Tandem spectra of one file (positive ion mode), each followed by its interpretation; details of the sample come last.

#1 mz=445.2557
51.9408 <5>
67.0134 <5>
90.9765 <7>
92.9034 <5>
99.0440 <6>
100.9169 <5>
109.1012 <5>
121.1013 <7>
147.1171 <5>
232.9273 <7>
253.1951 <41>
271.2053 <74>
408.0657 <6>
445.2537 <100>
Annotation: By mass alone: 147.1171 C11H15+, 121.1013 C9H13+, 109.1012 C8H13+, 99.0440 C5H7O2+. Formula candidates: C26H37O6+ (score 0.10, explains 60%); C24H38NaO6+ (score 0.09, explains 60%). Elutes at 475 s.

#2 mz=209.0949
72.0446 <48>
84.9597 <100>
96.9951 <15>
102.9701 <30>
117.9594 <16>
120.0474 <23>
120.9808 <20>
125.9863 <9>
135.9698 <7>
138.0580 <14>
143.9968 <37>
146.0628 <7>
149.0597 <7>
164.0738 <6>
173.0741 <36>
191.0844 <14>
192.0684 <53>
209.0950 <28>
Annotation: Best ion formula, uncertain: C7H17N2O3S+. This spectrum alone may not be enough to confirm it. Elutes at 424 s.

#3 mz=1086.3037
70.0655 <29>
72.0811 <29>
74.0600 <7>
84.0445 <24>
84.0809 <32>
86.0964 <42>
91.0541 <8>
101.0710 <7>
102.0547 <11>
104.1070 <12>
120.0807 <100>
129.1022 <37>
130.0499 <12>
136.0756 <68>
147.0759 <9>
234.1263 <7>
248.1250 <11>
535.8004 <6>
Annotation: By mass alone: 147.0759 C5H11N2O3+, 136.0756 C8H10NO+, 130.0499 C5H8NO3+, 129.1022 C6H13N2O+, 120.0807 C8H10N+, 104.1070 C5H14NO+, 102.0547 C4H8NO2+, 101.0710 C4H9N2O+, 91.0541 C7H7+, 86.0964 C5H12N+, 84.0809 C5H10N+, 84.0445 C4H6NO+, 74.0600 C3H8NO+, 72.0811 C4H10N+, 70.0655 C4H8N+. Possible markers: 136.0756 (tyrosine immonium), 120.0807 (phenylalanine immonium), 86.0964 (leucine or isoleucine immonium). Elutes at 428 s.

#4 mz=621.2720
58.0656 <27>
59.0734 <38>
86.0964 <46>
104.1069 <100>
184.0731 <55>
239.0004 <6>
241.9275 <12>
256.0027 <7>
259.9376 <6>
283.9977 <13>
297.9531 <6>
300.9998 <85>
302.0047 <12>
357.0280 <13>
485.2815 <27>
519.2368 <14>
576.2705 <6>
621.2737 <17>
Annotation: By mass alone: 104.1069 C5H14NO+, 86.0964 C5H12N+, 58.0656 C3H8N+. Possible markers: 104.1069 (choline). Elutes at 451 s.

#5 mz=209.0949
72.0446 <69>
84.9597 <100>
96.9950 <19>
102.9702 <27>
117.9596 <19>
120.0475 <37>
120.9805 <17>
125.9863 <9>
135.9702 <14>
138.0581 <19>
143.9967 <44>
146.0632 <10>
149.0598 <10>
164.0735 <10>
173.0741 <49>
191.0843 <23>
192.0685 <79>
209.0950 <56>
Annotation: Mass differences fit NH3 to 192.0685, H2O to 191.0843, 2 H2O to 173.0741. By mass alone: 72.0446 C3H6NO+. Elutes at 467 s.

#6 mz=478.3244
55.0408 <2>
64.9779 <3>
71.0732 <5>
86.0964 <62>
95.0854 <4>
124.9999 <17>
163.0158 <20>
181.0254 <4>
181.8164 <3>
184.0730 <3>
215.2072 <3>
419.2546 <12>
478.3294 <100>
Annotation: By mass alone: 95.0854 C7H11+, 86.0964 C5H12N+. Elutes at 448 s.

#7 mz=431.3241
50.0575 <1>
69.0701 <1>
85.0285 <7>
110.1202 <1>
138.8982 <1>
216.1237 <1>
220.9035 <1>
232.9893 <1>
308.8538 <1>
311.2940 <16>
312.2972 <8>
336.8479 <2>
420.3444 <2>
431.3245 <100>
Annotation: By mass alone: 85.0285 C4H5O2+, 69.0701 C5H9+. Elutes at 425 s.

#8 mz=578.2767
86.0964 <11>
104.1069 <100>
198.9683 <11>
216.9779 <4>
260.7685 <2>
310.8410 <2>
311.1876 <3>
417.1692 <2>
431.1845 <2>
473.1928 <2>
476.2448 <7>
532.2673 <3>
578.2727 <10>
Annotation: By mass alone: 104.1069 C5H14NO+, 86.0964 C5H12N+. Possible markers: 104.1069 (choline). Elutes at 424 s.

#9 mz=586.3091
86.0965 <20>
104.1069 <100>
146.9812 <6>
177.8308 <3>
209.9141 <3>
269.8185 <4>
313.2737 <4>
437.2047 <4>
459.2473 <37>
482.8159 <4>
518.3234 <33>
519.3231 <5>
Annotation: By mass alone: 104.1069 C5H14NO+, 86.0965 C5H12N+. Possible markers: 104.1069 (choline), 86.0965 (leucine or isoleucine immonium). Elutes at 451 s.

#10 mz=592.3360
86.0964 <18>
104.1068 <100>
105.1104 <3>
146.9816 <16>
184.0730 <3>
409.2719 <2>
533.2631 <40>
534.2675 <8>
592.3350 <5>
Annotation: A weak lead: LPC 22:5, C30H52NO7P, [M+Na]+. Elutes at 454 s.
Peak assignments: 86.0964 C5H12N+ | 104.1068 C5H14NO+ | 146.9816 C2H5NaO4P+ | 533.2631 C27H43NaO7P+ (loss of C3H9N) | 592.3350 precursor

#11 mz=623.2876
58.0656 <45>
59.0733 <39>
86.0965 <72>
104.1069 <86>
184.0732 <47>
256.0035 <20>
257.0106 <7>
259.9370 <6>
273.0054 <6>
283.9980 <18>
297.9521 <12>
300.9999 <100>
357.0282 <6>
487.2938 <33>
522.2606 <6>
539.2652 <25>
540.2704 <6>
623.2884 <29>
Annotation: By mass alone: 104.1069 C5H14NO+, 86.0965 C5H12N+, 58.0656 C3H8N+. Possible markers: 104.1069 (choline). Elutes at 477 s.

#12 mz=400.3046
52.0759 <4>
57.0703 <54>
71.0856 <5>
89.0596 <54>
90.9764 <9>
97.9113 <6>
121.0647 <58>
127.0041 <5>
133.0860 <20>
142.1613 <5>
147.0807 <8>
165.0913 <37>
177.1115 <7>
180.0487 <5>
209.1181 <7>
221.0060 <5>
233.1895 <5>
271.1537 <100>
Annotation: [M+NH4]+ of C22H38O5; best candidate, uncertain: Triton X-45(n=4), CC(C)(C)CC(C)(C)c1ccc(OCCOCCOCCOCCO)cc1. Elutes at 469 s.
Candidates for C22H38O5 [M+NH4]+, with the chance of each: Triton X-45(n=4), CC(C)(C)CC(C)(C)c1ccc(OCCOCCOCCOCCO)cc1, p=0.57 | something else, p=0.43
Peak assignments: 57.0703 C4H9+ | 71.0856 C5H11+ | 121.0647 C8H9O+ | 147.0807 C10H11O+ | 165.0913 C10H13O2+ | 271.1537 C14H23O5+

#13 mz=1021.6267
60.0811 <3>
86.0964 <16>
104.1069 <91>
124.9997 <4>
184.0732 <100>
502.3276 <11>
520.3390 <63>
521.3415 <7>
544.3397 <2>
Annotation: By mass alone: 104.1069 C5H14NO+, 86.0964 C5H12N+. Possible markers: 104.1069 (choline). Elutes at 436 s.

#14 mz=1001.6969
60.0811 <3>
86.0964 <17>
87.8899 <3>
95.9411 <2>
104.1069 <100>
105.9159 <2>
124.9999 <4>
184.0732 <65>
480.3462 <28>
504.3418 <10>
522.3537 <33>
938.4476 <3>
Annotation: By mass alone: 104.1069 C5H14NO+, 86.0964 C5H12N+. Possible markers: 104.1069 (choline). Elutes at 459 s.

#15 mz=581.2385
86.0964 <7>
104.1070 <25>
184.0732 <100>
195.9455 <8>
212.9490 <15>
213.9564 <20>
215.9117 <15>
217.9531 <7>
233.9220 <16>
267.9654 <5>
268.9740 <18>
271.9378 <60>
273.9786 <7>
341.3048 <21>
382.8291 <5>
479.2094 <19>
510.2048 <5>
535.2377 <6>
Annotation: By mass alone: 104.1070 C5H14NO+, 86.0964 C5H12N+. Possible markers: 104.1070 (choline). Elutes at 481 s.

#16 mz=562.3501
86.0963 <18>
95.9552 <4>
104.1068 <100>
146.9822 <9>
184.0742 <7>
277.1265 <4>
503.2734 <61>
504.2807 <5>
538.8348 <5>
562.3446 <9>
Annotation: A weak lead: LPC 18:0;O, C26H54NO8P, [M+Na]+. Elutes at 453 s.
Peak assignments: 86.0963 C5H12N+ | 104.1068 C5H14NO+ | 146.9822 C2H5NaO4P+ | 503.2734 C23H45NaO8P+ (loss of C3H9N) | 562.3446 precursor

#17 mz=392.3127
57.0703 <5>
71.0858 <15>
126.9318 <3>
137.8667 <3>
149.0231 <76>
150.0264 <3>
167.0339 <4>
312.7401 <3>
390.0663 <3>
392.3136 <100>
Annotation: By mass alone: 71.0858 C5H11+, 57.0703 C4H9+. Elutes at 481 s.

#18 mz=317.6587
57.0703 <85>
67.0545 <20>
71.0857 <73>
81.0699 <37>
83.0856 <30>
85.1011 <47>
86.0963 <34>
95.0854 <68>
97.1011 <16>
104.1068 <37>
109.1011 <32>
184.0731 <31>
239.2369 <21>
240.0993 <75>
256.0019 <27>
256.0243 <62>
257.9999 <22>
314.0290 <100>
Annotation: By mass alone: 109.1011 C8H13+, 104.1068 C5H14NO+, 97.1011 C7H13+, 95.0854 C7H11+, 86.0963 C5H12N+, 85.1011 C6H13+, 83.0856 C6H11+, 81.0699 C6H9+, 71.0857 C5H11+, 67.0545 C5H7+, 57.0703 C4H9+. Possible markers: 104.1068 (choline). Elutes at 447 s.

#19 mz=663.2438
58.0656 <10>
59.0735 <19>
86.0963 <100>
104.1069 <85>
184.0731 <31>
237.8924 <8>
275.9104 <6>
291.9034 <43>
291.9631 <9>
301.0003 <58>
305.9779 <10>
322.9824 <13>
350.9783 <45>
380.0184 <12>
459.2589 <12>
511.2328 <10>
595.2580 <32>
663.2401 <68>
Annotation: By mass alone: 104.1069 C5H14NO+, 86.0963 C5H12N+, 58.0656 C3H8N+. Possible markers: 104.1069 (choline). Elutes at 443 s.

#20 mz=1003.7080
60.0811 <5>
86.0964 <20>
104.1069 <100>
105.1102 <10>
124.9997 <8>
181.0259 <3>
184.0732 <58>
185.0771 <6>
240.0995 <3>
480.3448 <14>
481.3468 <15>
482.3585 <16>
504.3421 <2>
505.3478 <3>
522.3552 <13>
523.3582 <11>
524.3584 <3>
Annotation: By mass alone: 104.1069 C5H14NO+, 86.0964 C5H12N+, 60.0811 C3H10N+. Possible markers: 104.1069 (choline). Elutes at 457 s.

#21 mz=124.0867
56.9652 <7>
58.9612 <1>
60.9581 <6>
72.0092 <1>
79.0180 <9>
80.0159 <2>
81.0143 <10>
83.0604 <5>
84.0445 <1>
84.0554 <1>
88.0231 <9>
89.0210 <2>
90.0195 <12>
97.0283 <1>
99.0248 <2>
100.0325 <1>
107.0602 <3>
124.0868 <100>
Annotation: Best ion formula, uncertain: C6H10N3+. Elutes at 434 s.

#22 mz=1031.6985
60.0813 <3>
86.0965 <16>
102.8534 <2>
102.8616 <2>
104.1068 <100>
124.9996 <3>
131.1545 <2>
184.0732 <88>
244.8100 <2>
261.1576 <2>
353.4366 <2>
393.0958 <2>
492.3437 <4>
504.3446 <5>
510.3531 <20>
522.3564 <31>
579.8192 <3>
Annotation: By mass alone: 104.1068 C5H14NO+, 86.0965 C5H12N+. Possible markers: 104.1068 (choline). Elutes at 461 s.

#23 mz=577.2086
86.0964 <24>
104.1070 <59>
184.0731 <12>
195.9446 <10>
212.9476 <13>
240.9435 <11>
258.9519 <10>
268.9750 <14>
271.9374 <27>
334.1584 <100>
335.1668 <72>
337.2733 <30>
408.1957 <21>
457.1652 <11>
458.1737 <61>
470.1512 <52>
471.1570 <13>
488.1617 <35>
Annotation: By mass alone: 104.1070 C5H14NO+, 86.0964 C5H12N+. Possible markers: 104.1070 (choline). Elutes at 433 s.

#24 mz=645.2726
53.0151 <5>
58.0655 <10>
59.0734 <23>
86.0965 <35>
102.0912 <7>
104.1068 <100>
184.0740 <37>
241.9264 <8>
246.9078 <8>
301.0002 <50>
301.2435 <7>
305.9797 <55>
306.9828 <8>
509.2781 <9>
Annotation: By mass alone: 104.1068 C5H14NO+, 102.0912 C5H12NO+, 86.0965 C5H12N+, 58.0655 C3H8N+. Possible markers: 104.1068 (choline). Elutes at 451 s.

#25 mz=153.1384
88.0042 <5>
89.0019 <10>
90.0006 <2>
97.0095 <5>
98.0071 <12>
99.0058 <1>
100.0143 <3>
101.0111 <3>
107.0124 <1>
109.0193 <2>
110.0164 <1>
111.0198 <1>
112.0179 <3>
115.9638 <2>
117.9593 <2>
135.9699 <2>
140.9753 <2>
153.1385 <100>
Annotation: Best ion formula, uncertain: C9H17N2+. Another ion of the same compound would help confirm this. Elutes at 431 s.

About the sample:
Source: Homo sapiens
MS platform: Q Exactive
Sample: extract: 80% ethanol; method: Luna 1.6 um C18 PS; material: serum (NIST SRM 1950); dose: dilution factor 1
Project: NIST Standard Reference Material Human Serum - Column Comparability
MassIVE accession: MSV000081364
